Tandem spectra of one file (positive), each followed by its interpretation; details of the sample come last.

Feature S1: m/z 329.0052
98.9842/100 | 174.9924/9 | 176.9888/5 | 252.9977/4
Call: Tentative composition C9H19Cl3O4P+. The selected precursor is its M+2 isotope peak. Elutes at 8.2 min. CE 57.

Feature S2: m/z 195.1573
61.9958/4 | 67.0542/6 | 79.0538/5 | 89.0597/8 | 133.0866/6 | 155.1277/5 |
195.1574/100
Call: Composition C12H20NO+; not identified further. The selected precursor is its M+1 isotope peak. Elutes at 8.2 min. CE 57.

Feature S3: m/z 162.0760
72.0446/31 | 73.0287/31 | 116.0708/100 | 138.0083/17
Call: Likely formula C6H11NO4 ([M+H]+, ion C6H12NO4+). Likely class: Carboxylic acids and derivatives. Elutes at 8.2 min. CE 57.
Fragment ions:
  72.0446 C3H6NO+ (C3H6O3 lost)
  73.0287 C3H5O2+ (C3H7NO2 lost)
  116.0708 C5H10NO2+ (CH2O2 lost)

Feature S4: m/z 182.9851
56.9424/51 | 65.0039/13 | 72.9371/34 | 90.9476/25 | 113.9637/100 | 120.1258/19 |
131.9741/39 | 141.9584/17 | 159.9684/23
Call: Likely inorganic or metal-containing ion. Elutes at 8.2 min. CE 57.

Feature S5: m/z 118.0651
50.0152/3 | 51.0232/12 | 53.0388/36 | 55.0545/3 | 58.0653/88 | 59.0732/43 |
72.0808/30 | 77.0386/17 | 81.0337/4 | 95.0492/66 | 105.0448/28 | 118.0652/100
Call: Composition C8H8N+; not identified further. Elutes at 8.2 min. CE 57.

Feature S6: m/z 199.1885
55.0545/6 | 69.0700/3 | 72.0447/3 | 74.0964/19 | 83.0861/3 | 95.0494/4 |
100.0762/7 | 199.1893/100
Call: [M+H]+ of C12H23NO; best candidate, uncertain: Azacyclotridecan-2-one, O=C1CCCCCCCCCCCN1. The selected precursor is its M+1 isotope peak. Elutes at 8.2 min. CE 57.

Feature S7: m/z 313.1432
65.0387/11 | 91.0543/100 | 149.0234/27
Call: [M+H]+ of C19H20O4; probably Benzyl butyl phthalate, CCCCOC(=O)c1ccccc1C(=O)OCc1ccccc1 or a near isomer. Likely class: Benzene and substituted derivatives. Elutes at 8.2 min. CE 57.
Ranked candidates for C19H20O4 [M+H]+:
  Benzyl butyl phthalate, CCCCOC(=O)c1ccccc1C(=O)OCc1ccccc1: 0.85
  other: 0.15
Fragment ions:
  65.0387 C5H5+
  91.0543 C7H7+
  149.0234 C8H5O3+

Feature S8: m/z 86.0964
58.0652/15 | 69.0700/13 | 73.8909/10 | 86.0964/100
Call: Likely formula C5H11N ([M+H]+, ion C5H12N+). Likely class: Organonitrogen compounds. Elutes at 8.2 min. CE 57.
Ranked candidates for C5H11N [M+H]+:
  3-methylbut-3-en-2-amine, C=C(C)C(C)N: 0.18
  2-ethyl-2-methylaziridine, CCC1(C)CN1: 0.16
  2-ethyl-3-methylaziridine, CCC1NC1C: 0.14
  other: 0.52
Fragment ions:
  58.0652 C3H8N+ (C2H4 lost)
  69.0700 C5H9+ (NH3 lost)
  86.0964 C5H12N+ (precursor)

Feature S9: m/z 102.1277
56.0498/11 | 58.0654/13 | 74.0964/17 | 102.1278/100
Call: [M+H]+ of C6H15N, probably Triethylamine, CCN(CC)CC. Likely class: Organonitrogen compounds. Elutes at 8.3 min. CE 57.
Ranked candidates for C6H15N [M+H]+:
  Triethylamine, CCN(CC)CC: 0.76
  other: 0.24
Fragment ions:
  58.0654 C3H8N+ (C3H8 lost)
  74.0964 C4H12N+ (C2H4 lost)
  102.1278 C6H16N+ (precursor)

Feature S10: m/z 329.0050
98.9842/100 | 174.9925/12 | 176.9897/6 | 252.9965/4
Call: Tentative composition C9H19Cl3O4P+. Likely class: Organic phosphoric acids and derivatives. The selected precursor is its M+2 isotope peak. Elutes at 8.3 min. CE 57.

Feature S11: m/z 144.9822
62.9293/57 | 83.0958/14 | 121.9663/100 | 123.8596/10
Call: Likely inorganic or metal-containing ion. Elutes at 8.3 min. CE 57.

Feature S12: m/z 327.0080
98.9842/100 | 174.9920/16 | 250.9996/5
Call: Tentative composition C9H19Cl3O4P+. Likely class: Organic phosphoric acids and derivatives. Elutes at 8.3 min. CE 57.
Ranked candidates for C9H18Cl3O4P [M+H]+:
  Tris(1-chloro-2-propyl)phosphate, CC(CCl)OP(=O)(OC(C)CCl)OC(C)CCl: 0.30
  Tris(2-chloropropyl) phosphate, CC(Cl)COP(=O)(OCC(C)Cl)OCC(C)Cl: 0.04
  other: 0.66

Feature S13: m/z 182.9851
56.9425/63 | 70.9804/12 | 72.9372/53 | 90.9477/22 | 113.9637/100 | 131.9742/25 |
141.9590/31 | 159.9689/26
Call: Likely inorganic or metal-containing ion. Elutes at 8.3 min. CE 57.

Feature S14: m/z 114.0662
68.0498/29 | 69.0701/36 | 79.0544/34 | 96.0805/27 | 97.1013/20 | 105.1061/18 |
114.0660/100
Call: Tentative composition C4H8N3O+. The spectrum may be mixed. Elutes at 8.3 min. CE 57.

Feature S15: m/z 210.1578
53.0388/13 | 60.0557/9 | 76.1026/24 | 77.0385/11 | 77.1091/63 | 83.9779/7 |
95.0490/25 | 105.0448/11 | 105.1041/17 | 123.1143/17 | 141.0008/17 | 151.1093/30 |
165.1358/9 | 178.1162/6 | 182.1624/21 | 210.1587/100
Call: Mass differences fit CO to 182.1624, CH3NO to 165.1358. No confident formula. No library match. Elutes at 8.3 min. CE 57.

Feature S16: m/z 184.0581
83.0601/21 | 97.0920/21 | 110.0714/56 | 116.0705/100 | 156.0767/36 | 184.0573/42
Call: Composition C6H11NNaO4+; not identified further. This ion alone may not settle the call. Elutes at 8.3 min. CE 57.

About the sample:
Acquired on: Thermo Q Exactive HF hybrid Orbitrap
Run details: run type: blank
Title: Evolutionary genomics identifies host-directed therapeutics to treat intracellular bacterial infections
